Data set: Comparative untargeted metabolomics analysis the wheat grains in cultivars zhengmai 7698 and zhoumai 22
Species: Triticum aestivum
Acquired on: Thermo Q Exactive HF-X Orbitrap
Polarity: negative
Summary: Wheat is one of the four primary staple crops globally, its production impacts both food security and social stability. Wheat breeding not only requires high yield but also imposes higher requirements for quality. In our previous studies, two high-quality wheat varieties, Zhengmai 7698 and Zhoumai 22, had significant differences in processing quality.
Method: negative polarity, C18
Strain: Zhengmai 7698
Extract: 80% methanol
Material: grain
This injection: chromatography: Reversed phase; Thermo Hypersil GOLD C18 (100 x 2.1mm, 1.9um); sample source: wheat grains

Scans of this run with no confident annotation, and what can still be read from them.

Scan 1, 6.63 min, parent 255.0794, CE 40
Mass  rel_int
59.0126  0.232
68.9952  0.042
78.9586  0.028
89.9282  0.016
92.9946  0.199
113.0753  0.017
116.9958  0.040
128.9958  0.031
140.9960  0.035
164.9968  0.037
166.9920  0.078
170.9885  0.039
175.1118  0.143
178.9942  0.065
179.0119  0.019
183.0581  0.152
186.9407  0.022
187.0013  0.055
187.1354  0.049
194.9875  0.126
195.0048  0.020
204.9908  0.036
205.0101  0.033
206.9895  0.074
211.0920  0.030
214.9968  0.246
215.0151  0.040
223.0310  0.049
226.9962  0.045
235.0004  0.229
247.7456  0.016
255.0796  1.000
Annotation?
Neutral losses: HPO3 to 175.1118. The spectrum may be mixed.

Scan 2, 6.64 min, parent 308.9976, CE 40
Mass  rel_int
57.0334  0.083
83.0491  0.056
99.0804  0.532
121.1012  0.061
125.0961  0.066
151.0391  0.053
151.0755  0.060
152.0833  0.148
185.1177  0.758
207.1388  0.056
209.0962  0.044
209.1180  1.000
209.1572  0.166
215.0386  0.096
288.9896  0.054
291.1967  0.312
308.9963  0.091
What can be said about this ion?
Best ion formula, uncertain: C12H3F6O3-. A better scan would help confirm this. Much of the strong signal is not assigned to this ion. The spectrum may be mixed.

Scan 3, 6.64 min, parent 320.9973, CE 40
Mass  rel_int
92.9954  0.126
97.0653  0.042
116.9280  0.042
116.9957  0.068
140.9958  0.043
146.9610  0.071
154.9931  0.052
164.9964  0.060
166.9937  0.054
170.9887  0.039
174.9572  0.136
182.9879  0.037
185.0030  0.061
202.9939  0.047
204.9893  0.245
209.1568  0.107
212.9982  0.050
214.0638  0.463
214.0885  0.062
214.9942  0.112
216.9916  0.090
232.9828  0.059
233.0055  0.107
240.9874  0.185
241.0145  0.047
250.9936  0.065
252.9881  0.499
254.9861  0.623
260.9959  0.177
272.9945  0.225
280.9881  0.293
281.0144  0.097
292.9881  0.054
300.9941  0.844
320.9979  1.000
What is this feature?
Likely metal adduct ion. Estimated probability 0.78. The spectrum may be mixed.

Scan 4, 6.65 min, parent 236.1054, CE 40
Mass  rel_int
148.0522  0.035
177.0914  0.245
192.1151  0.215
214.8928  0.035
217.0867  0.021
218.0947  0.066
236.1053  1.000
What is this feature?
Ranked ion formulas (unconfirmed): C10H19ClNO3- (74% of fragment height). Neutral losses: CO2 to 192.1151.

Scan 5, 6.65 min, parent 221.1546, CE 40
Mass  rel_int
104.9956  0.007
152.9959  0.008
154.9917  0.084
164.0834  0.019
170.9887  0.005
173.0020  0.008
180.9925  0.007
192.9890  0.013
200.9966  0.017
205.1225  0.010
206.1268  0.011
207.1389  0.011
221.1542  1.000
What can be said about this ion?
Ion C14H21O2-, likely [M-H]- of C14H22O2; structure open.

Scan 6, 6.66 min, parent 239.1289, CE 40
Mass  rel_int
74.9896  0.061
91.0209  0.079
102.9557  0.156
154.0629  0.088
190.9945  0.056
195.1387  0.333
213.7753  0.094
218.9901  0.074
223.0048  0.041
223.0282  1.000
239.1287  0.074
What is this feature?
Best ion formula, uncertain: C13H19O4-. This spectrum alone may not be enough to confirm it. Much of the strong signal is not assigned to this ion. The spectrum may be mixed.

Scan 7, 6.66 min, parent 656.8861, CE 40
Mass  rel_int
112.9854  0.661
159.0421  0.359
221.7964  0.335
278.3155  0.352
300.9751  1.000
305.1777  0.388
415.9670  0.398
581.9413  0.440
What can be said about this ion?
Likely inorganic or metal-containing ion. Estimated probability 0.65.

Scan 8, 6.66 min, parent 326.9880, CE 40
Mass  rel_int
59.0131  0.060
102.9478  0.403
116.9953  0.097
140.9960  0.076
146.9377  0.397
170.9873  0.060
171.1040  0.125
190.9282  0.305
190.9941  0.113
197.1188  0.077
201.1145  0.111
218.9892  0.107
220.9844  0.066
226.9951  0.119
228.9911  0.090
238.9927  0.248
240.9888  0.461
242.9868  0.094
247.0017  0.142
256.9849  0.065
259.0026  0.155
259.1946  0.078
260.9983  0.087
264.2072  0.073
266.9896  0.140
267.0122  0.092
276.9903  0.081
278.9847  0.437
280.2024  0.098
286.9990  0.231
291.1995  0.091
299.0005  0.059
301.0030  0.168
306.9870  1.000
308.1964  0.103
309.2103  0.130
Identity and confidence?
Unassigned. The spectrum may be mixed.

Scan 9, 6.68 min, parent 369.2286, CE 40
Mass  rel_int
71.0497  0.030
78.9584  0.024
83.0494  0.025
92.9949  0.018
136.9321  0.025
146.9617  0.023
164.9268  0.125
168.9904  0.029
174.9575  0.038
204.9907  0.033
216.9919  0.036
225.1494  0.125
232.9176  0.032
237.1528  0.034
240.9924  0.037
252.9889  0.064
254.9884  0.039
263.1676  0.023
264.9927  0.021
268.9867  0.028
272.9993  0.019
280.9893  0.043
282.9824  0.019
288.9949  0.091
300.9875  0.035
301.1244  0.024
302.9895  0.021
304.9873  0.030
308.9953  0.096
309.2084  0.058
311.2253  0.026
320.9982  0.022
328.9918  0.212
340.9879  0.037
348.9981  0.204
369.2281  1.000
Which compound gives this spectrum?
No confident match or formula. The spectrum may be mixed.

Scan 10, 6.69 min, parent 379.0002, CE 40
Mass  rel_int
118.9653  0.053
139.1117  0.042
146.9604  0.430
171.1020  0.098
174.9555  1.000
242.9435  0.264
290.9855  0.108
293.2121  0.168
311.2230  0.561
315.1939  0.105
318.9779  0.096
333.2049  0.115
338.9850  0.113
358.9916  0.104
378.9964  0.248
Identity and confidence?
Likely inorganic or metal-containing ion. Estimated probability 0.80. The spectrum may be mixed.

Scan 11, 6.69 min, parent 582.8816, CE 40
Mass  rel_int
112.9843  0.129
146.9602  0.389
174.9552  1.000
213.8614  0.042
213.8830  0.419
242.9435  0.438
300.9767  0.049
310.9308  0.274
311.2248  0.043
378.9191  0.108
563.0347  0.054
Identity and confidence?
Likely inorganic or metal-containing ion. Estimated probability 0.80. The spectrum may be mixed.

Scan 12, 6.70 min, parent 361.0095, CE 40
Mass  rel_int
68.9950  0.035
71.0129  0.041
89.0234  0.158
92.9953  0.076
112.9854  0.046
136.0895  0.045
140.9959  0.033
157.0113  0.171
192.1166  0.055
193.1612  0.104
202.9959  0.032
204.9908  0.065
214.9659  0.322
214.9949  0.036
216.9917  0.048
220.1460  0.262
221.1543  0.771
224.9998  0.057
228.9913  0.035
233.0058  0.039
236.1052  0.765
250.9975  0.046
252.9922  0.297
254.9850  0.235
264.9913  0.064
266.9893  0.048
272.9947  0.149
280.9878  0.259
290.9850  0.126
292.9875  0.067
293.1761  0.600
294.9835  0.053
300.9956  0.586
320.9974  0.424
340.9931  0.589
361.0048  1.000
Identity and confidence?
Unknown. The spectrum may be mixed.

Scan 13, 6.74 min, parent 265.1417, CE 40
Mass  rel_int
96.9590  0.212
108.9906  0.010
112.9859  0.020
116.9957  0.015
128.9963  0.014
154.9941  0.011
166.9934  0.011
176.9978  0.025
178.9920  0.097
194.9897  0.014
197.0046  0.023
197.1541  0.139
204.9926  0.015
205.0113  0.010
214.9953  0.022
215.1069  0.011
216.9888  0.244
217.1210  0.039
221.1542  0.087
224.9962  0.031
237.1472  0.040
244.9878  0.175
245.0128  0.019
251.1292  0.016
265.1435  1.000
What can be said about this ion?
Best ion formula, uncertain: C15H21O4-. The spectrum may be mixed.

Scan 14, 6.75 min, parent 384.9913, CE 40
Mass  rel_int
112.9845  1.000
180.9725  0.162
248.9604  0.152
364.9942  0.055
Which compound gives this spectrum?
Likely inorganic or metal-containing ion. Estimated probability 0.80. The spectrum may be mixed.

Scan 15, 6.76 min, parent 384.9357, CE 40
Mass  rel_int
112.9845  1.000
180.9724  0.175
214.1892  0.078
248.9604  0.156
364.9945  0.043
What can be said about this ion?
Reads as salt cluster ion (C6O6F9Na2-). Estimated probability 0.96.
